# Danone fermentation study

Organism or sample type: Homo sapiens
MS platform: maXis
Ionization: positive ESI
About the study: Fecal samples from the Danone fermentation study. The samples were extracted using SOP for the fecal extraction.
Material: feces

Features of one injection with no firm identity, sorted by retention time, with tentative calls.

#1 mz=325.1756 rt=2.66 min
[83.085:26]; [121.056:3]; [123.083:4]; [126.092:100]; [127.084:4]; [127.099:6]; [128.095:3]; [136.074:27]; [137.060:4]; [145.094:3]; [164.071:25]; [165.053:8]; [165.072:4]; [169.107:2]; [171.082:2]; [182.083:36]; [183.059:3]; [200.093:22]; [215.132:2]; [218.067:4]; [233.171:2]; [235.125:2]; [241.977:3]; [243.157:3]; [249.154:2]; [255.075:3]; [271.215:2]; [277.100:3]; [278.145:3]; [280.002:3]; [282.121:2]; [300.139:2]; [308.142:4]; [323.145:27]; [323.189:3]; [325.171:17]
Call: C16H25N2O5+; most likely C16H24N2O5 as [M+H]+. No structure assigned. A better scan would help confirm this.
Peak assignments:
  83.085 C6H11+
  126.092 C7H12NO+
  164.071 C9H10NO2+
  165.053 C9H9O3+
  325.171 C16H25N2O5+ (precursor)

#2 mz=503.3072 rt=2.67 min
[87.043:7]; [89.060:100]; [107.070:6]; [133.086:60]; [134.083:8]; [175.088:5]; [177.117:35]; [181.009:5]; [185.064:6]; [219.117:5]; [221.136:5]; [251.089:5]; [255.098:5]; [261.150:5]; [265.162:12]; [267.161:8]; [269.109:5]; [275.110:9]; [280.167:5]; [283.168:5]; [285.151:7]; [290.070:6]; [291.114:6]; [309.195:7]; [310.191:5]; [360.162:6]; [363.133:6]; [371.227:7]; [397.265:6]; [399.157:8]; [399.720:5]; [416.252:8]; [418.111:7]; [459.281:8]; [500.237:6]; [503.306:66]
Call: [M+H]+ of C22H46O12, probably undecaethylene glycol, OCCOCCOCCOCCOCCOCCOCCOCCOCCOCCOCCO.
Chance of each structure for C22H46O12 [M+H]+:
  0.83 undecaethylene glycol, OCCOCCOCCOCCOCCOCCOCCOCCOCCOCCOCCO
  0.17 something else
Peak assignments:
  87.043 C4H7O2+
  89.060 C4H9O2+
  107.070 C4H11O3+
  133.086 C6H13O3+
  185.064 C5H13O7+
  219.117 C17H15+
  251.089 C13H15O5+
  265.162 C12H25O6+
  275.110 C12H19O7+
  371.227 C16H35O9+
  459.281 C20H43O11+ loss of C2H4O
  503.306 C22H47O12+ (precursor)

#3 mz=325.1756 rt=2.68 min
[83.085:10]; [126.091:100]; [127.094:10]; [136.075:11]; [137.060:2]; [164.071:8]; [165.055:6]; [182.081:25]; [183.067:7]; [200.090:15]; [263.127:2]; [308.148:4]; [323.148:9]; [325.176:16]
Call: Ion formula probably C16H25N2O5+.
Peak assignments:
  83.085 C6H11+
  126.091 C7H12NO+
  136.075 C8H10NO+
  165.055 C9H9O3+
  182.081 C9H12NO3+
  200.090 C9H14NO4+
  325.176 C16H25N2O5+ (precursor)

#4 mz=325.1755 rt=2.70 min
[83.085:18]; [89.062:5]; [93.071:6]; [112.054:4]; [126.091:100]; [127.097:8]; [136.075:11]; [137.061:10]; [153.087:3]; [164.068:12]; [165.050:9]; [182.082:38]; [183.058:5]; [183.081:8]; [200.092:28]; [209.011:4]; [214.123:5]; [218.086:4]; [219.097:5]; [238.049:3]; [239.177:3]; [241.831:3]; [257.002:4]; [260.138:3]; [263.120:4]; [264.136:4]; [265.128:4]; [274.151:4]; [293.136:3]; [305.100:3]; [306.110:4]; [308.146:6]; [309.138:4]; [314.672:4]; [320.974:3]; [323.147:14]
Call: Ion formula probably C16H25N2O5+.
Peak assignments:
  83.085 C6H11+
  126.091 C7H12NO+
  136.075 C8H10NO+
  165.050 C4H9N2O5+
  182.082 C9H12NO3+
  183.081 C13H11O+
  200.092 C9H14NO4+
  214.123 C14H16NO+
  219.097 C8H15N2O5+

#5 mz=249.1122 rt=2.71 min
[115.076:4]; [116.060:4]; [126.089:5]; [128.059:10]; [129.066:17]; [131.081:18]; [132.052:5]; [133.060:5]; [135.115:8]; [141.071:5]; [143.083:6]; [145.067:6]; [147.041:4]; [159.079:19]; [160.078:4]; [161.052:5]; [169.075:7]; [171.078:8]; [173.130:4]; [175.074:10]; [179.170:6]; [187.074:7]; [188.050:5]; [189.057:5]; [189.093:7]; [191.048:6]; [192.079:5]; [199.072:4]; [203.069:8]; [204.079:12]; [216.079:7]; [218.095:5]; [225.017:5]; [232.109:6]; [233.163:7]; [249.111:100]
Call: Ion formula C14H17O4+; adduct and structure open.

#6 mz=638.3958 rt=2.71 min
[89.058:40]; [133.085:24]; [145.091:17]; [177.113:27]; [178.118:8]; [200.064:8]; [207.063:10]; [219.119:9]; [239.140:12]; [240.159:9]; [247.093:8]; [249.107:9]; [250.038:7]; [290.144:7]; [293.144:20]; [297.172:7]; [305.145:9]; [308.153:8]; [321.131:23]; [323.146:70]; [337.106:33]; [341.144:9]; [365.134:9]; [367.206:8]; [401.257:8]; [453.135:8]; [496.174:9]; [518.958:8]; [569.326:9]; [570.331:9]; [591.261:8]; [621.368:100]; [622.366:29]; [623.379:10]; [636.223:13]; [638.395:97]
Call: Ion formula probably C27H60NO15+. A better scan would help confirm this.
Peak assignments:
  133.085 C6H13O3+
  177.113 C8H17O4+
  240.159 C13H22NO3+
  250.038 C4H12NO11+
  321.131 C17H21O6+
  323.146 C17H23O6+
  341.144 C13H25O10+
  621.368 C27H57O15+ loss of NH3
  622.366 C26H56NO15+ loss of CH4
  638.395 C27H60NO15+ (precursor)

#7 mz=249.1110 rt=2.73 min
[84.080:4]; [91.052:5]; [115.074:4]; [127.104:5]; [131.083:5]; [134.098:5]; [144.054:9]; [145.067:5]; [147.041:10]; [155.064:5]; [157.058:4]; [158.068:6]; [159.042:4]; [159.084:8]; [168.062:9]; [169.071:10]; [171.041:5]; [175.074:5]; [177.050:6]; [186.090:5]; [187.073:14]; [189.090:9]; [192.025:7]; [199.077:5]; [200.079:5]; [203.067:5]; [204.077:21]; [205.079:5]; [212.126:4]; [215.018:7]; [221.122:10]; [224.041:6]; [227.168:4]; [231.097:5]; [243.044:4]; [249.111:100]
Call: Losses from the precursor: C2H4O2 to 189.090. Small ions: 84.080 C5H10N+. Often a marker: 84.080 (lysine or pipecolate immonium); isomers are possible.

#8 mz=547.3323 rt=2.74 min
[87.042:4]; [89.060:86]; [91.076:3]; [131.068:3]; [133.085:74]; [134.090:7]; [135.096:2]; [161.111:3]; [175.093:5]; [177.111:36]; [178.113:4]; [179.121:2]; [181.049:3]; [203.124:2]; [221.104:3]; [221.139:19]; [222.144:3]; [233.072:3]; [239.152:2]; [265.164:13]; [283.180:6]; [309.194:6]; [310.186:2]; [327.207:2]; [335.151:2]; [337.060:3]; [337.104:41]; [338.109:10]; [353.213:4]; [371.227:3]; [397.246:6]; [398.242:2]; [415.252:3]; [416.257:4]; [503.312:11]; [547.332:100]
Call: [M+H]+ of C24H50O13; best candidate, uncertain: dodecaethylene glycol, OCCOCCOCCOCCOCCOCCOCCOCCOCCOCCOCCOCCO. Likely class: Organooxygen compounds. A better scan would help confirm this.
Chance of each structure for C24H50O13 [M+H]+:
  0.66 dodecaethylene glycol, OCCOCCOCCOCCOCCOCCOCCOCCOCCOCCOCCOCCO
  0.10 OCCOCCOCCOCCOCCOCCCCOCCOCCOCCOCCOCCOO
  0.04 COC(COCCOCCOCCOCCOCCOCCOCCOCCOCCOCCO)OC
  0.20 something else
Peak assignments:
  89.060 C4H9O2+
  133.085 C6H13O3+
  177.111 C8H17O4+
  221.139 C10H21O5+
  265.164 C12H25O6+
  547.332 C24H51O13+ (precursor)

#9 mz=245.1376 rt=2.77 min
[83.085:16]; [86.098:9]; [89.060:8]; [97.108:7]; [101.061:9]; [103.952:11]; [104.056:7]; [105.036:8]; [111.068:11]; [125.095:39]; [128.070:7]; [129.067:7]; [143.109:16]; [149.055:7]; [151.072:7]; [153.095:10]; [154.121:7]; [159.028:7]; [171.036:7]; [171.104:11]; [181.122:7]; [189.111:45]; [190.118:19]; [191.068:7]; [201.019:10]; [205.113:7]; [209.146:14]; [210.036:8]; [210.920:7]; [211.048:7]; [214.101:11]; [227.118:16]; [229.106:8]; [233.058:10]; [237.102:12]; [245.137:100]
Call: Losses from the precursor: CH2O2 + H2O to 181.122, C6H10O5 to 83.085. Small ions: 89.060 C4H9O2+, 83.085 C6H11+. Often a marker: 89.060 (polyethylene glycol unit); isomers are possible.

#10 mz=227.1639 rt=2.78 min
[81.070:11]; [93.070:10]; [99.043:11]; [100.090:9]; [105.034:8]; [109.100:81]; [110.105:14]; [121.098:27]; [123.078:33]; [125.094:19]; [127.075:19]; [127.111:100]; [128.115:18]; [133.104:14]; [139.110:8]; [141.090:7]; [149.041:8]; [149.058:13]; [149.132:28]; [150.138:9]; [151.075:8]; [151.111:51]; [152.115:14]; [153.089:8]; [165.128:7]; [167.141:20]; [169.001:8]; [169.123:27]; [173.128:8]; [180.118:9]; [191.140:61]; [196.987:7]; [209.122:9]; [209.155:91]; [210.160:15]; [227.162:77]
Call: C13H23O3+; most likely C13H22O3 as [M+H]+. No structure assigned.

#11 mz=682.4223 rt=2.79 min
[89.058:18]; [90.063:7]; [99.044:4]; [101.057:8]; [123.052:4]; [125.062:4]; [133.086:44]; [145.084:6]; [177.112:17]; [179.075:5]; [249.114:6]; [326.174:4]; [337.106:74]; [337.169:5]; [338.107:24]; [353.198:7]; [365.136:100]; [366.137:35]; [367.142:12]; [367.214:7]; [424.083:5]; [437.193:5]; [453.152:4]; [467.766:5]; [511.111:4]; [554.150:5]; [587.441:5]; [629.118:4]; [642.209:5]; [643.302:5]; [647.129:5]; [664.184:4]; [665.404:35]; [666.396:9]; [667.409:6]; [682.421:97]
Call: Ion formula probably C29H64NO16+. A better scan would help confirm this.

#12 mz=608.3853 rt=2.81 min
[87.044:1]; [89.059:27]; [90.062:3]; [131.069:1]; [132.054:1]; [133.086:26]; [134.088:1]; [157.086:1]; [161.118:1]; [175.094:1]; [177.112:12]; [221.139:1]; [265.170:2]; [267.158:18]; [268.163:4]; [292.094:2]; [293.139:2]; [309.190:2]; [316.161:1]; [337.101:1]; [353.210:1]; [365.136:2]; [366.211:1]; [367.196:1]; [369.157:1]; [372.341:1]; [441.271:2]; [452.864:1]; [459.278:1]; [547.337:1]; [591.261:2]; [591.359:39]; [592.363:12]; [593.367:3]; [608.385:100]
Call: [M+NH4]+ of C26H54O14; best candidate, uncertain: HO-PEG13-OH, OCCOCCOCCOCCOCCOCCOCCOCCOCCOCCOCCOCCOCCO.
Chance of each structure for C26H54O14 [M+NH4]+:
  0.70 HO-PEG13-OH, OCCOCCOCCOCCOCCOCCOCCOCCOCCOCCOCCOCCOCCO
  0.30 something else
Peak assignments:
  89.059 C4H9O2+
  133.086 C6H13O3+
  177.112 C8H17O4+
  267.158 C15H23O4+
  309.190 C14H29O7+
  591.359 C26H55O14+ loss of NH3
  608.385 C26H58NO14+ (precursor)

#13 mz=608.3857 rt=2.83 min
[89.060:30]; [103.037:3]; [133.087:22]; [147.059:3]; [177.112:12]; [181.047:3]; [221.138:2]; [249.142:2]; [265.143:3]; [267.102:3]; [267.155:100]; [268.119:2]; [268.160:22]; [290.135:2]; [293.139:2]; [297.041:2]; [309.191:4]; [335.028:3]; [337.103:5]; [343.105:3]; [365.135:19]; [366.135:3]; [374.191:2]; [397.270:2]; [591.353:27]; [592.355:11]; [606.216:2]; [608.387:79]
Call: Ion formula probably C26H58NO14+. A better scan would help confirm this.

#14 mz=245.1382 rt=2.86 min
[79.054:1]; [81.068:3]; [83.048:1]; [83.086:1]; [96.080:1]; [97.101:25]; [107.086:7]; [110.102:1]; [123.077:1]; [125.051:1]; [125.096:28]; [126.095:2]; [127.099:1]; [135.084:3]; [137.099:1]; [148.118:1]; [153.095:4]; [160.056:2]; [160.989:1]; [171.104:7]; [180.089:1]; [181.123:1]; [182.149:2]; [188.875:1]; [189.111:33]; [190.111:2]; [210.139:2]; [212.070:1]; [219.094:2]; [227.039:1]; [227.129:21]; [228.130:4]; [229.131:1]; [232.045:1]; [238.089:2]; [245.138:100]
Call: Ion formula C12H21O5+; adduct and structure open. A better scan would help confirm this.
Peak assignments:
  97.101 C7H13+
  107.086 C8H11+
  125.096 C8H13O+
  189.111 C9H17O4+ loss of C3H4O
  245.138 C12H21O5+ (precursor)

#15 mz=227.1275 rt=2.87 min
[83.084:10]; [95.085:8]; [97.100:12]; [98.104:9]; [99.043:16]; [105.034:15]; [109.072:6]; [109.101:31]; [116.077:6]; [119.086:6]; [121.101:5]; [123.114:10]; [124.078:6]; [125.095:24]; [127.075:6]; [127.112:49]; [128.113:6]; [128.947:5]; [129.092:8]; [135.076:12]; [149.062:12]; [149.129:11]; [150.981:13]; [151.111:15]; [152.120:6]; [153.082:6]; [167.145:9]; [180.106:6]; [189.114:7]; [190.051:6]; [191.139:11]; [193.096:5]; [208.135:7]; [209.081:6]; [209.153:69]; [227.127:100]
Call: Ion formula probably C12H19O4+.
Chance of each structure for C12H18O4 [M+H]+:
  0.05 C=CC1(C)OC(=O)C(C)(C)C1C(=O)OCC
  0.03 CCOC(=O)C12CCCC1C(C)(C)OC2=O
  0.03 ethyl 2-oxo-2-(3,3,5-trimethyl-2-oxocyclopentyl)acetate, CCOC(=O)C(=O)C1C(=O)C(C)(C)CC1C
  0.89 something else
Peak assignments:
  83.084 C6H11+
  95.085 C7H11+
  97.100 C7H13+
  99.043 C5H7O2+
  105.034 C7H5O+
  109.101 C8H13+
  119.086 C9H11+
  121.101 C9H13+
  125.095 C8H13O+
  127.075 C7H11O2+
  127.112 C8H15O+
  151.111 C10H15O+ loss of C2H4O3
  227.127 C12H19O4+ (precursor)

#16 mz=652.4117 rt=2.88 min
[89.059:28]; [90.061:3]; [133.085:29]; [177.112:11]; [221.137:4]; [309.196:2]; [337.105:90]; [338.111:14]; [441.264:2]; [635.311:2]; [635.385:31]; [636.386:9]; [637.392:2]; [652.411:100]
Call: Ion formula C28H62NO15+; adduct and structure open.
